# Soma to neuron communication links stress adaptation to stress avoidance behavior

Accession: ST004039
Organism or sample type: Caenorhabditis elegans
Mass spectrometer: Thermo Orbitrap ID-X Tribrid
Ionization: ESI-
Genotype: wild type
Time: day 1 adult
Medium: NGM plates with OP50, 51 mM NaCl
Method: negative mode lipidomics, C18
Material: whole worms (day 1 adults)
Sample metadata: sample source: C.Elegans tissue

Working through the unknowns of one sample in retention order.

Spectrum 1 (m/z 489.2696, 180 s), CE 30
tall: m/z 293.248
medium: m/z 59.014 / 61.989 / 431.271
Best ion formula, uncertain: C24H41O10-. Another ion of the same compound would help confirm this. The spectrum may be mixed.
Annotated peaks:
  59.014: C2H3O2-
  293.248: C19H33O2-

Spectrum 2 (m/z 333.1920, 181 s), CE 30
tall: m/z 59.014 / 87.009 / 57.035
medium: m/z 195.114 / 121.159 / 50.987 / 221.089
Best ion formula, uncertain: C16H29O7-. A better scan would help confirm this. The spectrum may be mixed.
Annotated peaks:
  57.035: C3H5O-
  59.014: C2H3O2-
  87.009: C3H3O3-

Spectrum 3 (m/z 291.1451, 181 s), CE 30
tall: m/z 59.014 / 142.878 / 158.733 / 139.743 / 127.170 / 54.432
Best ion formula, uncertain: C13H23O7-. Another ion of the same compound would help confirm this. Some main peaks are unassigned, so the spectrum may be mixed.

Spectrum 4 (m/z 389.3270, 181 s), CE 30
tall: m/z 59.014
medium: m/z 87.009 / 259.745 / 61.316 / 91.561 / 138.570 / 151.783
Best ion formula, uncertain: C22H45O5-. A better scan would help confirm this. The spectrum may be mixed.
Annotated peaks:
  59.014: C2H3O2-
  87.009: C3H3O3-

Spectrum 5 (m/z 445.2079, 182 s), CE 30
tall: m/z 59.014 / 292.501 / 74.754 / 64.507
Best ion formula, uncertain: C21H33O10-. A better scan would help confirm this. The spectrum may be mixed.
Annotated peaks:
  59.014: C2H3O2-

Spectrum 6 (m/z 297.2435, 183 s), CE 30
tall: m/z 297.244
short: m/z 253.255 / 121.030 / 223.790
Composition C18H33O3-; not identified further. A better scan would help confirm this.

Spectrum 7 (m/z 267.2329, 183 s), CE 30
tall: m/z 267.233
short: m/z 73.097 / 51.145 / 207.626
Best ion formula, uncertain: C17H31O2-. A better scan would help confirm this.

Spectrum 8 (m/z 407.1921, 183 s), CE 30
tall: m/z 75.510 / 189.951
Best ion formula, uncertain: C18H31O10-. A better scan would help confirm this. Some main peaks are unassigned, so the spectrum may be mixed.

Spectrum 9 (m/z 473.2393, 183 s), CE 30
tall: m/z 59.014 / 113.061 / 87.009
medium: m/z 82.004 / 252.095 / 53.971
Best ion formula, uncertain: C23H37O10-. A better scan would help confirm this. The spectrum may be mixed.
Annotated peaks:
  59.014: C2H3O2-
  87.009: C3H3O3-
  113.061: C6H9O2-
  252.095: C20H12-•

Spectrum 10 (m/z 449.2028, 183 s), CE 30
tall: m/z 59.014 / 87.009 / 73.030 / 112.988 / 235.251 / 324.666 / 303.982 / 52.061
Best ion formula, uncertain: C20H33O11-. Another ion of the same compound would help confirm this. The spectrum may be mixed.
Annotated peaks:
  59.014: C2H3O2-
  73.030: C3H5O2-
  87.009: C3H3O3-
  112.988: C4HO4-

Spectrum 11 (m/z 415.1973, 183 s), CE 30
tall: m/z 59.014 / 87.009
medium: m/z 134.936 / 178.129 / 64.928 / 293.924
Composition C20H31O9-; not identified further. A better scan would help confirm this. The spectrum may be mixed.
Annotated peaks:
  59.014: C2H3O2-
  87.009: C3H3O3-

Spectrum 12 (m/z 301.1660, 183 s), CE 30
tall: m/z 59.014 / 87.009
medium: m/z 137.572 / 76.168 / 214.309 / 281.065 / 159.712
Composition C15H25O6-; not identified further. A better scan would help confirm this.
Annotated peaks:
  59.014: C2H3O2-
  87.009: C3H3O3-

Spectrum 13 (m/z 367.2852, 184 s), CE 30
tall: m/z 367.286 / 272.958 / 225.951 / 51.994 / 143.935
Best ion formula, uncertain: C22H39O4-. A better scan would help confirm this. The spectrum may be mixed.

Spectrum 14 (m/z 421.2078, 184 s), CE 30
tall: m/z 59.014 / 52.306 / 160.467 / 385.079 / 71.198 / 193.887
Best ion formula, uncertain: C19H33O10-. A better scan would help confirm this. Some main peaks are unassigned, so the spectrum may be mixed. The spectrum may be mixed.

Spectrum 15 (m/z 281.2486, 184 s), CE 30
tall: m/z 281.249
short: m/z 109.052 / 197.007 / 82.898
Best ion formula, uncertain: C18H33O2-. A better scan would help confirm this.

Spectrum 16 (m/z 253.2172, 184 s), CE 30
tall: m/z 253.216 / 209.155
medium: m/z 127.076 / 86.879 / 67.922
Likely formula C16H30O2 ([M-H]-, ion C16H29O2-).
Annotated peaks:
  127.076: C7H11O2-
  209.155: C13H21O2- (C3H8 lost)
  253.216: C16H29O2- precursor
